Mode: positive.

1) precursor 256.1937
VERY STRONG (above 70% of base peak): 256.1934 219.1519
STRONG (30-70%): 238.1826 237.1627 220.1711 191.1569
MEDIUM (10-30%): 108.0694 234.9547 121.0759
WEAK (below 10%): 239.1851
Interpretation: Ion formula probably C14H26NO3+. A better scan would help confirm this. Retention 144 s.

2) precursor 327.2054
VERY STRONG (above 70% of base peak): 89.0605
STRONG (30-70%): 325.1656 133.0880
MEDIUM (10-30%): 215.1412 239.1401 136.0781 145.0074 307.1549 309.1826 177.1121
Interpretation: Low-mass fragments fit 89.0605 C4H9O2+. Possible markers: 89.0605 (polyethylene glycol unit). Retention 153 s.

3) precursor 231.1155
VERY STRONG (above 70% of base peak): 158.0982 [C11H12N+]
STRONG (30-70%): 143.0746 168.0826 [C12H10N+]
MEDIUM (10-30%): 183.0943 [C12H11N2+] 130.0663 [C9H8N+] 156.0825 [C11H10N+] 157.0901
WEAK (below 10%): 144.0801 154.0659 [C11H8N+] 146.0618 [C9H8NO+]
Interpretation: [M+H]+ of C13H14N2O2; best candidate, uncertain: Tetrahydroharman-3-carboxylic acid, CC1NC(C(=O)O)Cc2c1[nH]c1ccccc21. A better scan would help confirm this. Retention 145 s.
Candidates for C13H14N2O2 [M+H]+, with the chance of each: Tetrahydroharman-3-carboxylic acid, CC1NC(C(=O)O)Cc2c1[nH]c1ccccc21 (66%); CC1NCC(C(=O)O)c2c1[nH]c1ccccc21 (6%); not listed (28%)

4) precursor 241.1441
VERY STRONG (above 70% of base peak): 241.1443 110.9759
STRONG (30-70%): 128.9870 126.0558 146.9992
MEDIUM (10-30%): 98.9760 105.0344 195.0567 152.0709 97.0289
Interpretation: No confident match or formula. Retention 160 s.

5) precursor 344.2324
VERY STRONG (above 70% of base peak): 89.0604 [C4H9O2+] 133.0872 [C6H13O3+]
MEDIUM (10-30%): 177.1145 [C8H17O4+] 327.2062 [C14H31O8+]
WEAK (below 10%): 105.0344 [C7H5O+] 163.0781 [C10H11O2+] 145.0068 134.0910 283.1788 90.0643
Interpretation: [M+NH4]+ of C14H30O8; best candidate, uncertain: heptaethylene glycol, OCCOCCOCCOCCOCCOCCOCCO. A better scan would help confirm this. Retention 154 s.
Candidates for C14H30O8 [M+NH4]+, with the chance of each: heptaethylene glycol, OCCOCCOCCOCCOCCOCCOCCO (65%); not listed (35%)

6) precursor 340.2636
VERY STRONG (above 70% of base peak): 209.1674 [C12H21N2O+] 322.2521 [C18H32N3O2+]
STRONG (30-70%): 340.2640 [C18H34N3O3+ (precursor)] 114.0924 [C6H12NO+] 227.1785
MEDIUM (10-30%): 226.1947 [C12H24N3O+] 113.1084 [C6H13N2+] 96.0813 [C6H10N+] 323.2560 210.1702
Interpretation: [M+H]+ of C18H33N3O3, probably O=C1CCCCCNC(=O)CCCCCNC(=O)CCCCCN1. Likely class: Lactams. Retention 163 s.
Candidates for C18H33N3O3 [M+H]+, with the chance of each: O=C1CCCCCNC(=O)CCCCCNC(=O)CCCCCN1 (73%); not listed (27%)

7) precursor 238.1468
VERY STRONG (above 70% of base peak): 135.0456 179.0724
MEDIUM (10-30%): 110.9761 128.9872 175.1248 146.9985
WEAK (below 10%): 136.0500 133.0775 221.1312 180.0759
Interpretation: Precursor loses C3H9N to 179.0724. Candidate ion formulas, none certain: C13H20NO3+ (38% of fragment height). Retention 152 s.

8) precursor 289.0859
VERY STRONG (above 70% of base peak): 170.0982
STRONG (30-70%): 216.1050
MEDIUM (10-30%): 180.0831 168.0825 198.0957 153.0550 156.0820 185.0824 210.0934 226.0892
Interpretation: Reads as calcium adduct ion (CaC10H19NO6+). Retention 148 s.

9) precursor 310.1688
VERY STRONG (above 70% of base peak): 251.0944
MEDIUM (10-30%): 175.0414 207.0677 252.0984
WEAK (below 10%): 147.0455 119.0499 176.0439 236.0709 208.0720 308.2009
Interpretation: Precursor loses C3H9N to 251.0944. Candidate ion formulas, none certain: C16H25ClN3O+ (61% of fragment height). Retention 158 s.

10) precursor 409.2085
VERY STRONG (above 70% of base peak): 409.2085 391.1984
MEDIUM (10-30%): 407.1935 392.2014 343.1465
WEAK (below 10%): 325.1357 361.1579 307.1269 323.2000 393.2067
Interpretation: Precursor loses H2O to 391.1984. Candidate ion formulas, none certain: C23H26FN4O2+ (86% of fragment height); C19H29N4O6+ (81% of fragment height). Retention 160 s.

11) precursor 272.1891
VERY STRONG (above 70% of base peak): 120.0822 [C8H10N+]
STRONG (30-70%): 107.0498 [C7H7O+] 123.1184 [C9H15+]
MEDIUM (10-30%): 272.1874 [C14H26NO4+ (precursor)] 115.0399 [C5H7O3+] 81.0706 [C6H9+] 70.0668 [C4H8N+] 84.0813 [C5H10N+] 166.0876 238.0419
Interpretation: Ion formula probably C14H26NO4+. A better scan would help confirm this. Retention 150 s.
Candidates for C14H25NO4 [M+H]+, with the chance of each: CC1(C)CC(OC(=O)CCCC(=O)O)CC(C)(C)N1 (25%); COC(=O)CCC(=O)OC1CC(C)(C)NC(C)(C)C1 (15%); CC(CC(=O)OC1CC(C)(C)NC(C)(C)C1)C(=O)O (3%); not listed (57%)

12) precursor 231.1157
VERY STRONG (above 70% of base peak): 158.0986 [C11H12N+]
STRONG (30-70%): 143.0743
MEDIUM (10-30%): 168.0823 [C12H10N+] 130.0664 [C9H8N+ indolylmethyl (quinolinium)] 156.0824 [C11H10N+] 157.0910
WEAK (below 10%): 154.0667 [C11H8N+] 146.0614 [C9H8NO+] 144.0800 159.1000
Interpretation: [M+H]+ of C13H14N2O2, probably Tetrahydroharman-3-carboxylic acid, CC1NC(C(=O)O)Cc2c1[nH]c1ccccc21. Likely class: Harmala alkaloids. Retention 141 s.
Candidates for C13H14N2O2 [M+H]+, with the chance of each: Tetrahydroharman-3-carboxylic acid, CC1NC(C(=O)O)Cc2c1[nH]c1ccccc21 (86%); not listed (14%)

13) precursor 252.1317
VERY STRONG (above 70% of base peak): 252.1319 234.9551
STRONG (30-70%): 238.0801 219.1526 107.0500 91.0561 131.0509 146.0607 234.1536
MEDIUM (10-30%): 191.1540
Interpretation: No annotation. Retention 149 s.

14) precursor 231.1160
VERY STRONG (above 70% of base peak): 183.0938 [C12H11N2+]
MEDIUM (10-30%): 158.0977 [C11H12N+] 143.0745 184.0971 168.0815 [C12H10N+]
WEAK (below 10%): 115.0551 [C9H7+] 142.0664 [C10H8N+] 229.1010 130.0662 [C9H8N+] 146.0625 [C9H8NO+]
Interpretation: Ion C13H15N2O2+, likely [M+H]+ of C13H14N2O2; structure open. Retention 148 s.

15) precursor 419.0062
VERY STRONG (above 70% of base peak): 219.0202 238.9879 237.0319 221.0215 201.0050
STRONG (30-70%): 419.0087 [C12H19Cl3NaO8+ (precursor)] 85.0293 [C4H5O2+] 236.9859 309.0099 [C9H16Cl3O5+] 163.0181
Interpretation: Tentatively Sucralose, OCC1OC(OC2(CCl)OC(CCl)C(O)C2O)C(O)C(O)C1Cl or a related isomer (C12H19Cl3O8, [M+Na]+). A better scan would help confirm this. Retention 155 s.
Candidates for C12H19Cl3O8 [M+Na]+, with the chance of each: Sucralose, OCC1OC(OC2(CCl)OC(CCl)C(O)C2O)C(O)C(O)C1Cl (17%); OC1C(CCl)OC(OC2(CCl)OC(CCl)C(O)C2O)C(O)C1O (10%); OCC1OC(CCl)(OC2OC(CCl)C(Cl)C(O)C2O)C(O)C1O (7%); OCC1(OC2OC(CCl)C(Cl)C(O)C2O)OC(CCl)C(O)C1O (6%); CC1(OC2OC(CO)C(Cl)C(O)C2O)OC(C(Cl)Cl)C(O)C1O (4%); not listed (56%)

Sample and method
Source: Homo sapiens
MS platform: impact
This injection: extract: methanol-water (1:1); clinical group: type 1 diabetes; method: C18 reverse phase, positive ESI, Bruker Maxis Impact; material: feces
Data set: SEED Grants - - Fecal
MassIVE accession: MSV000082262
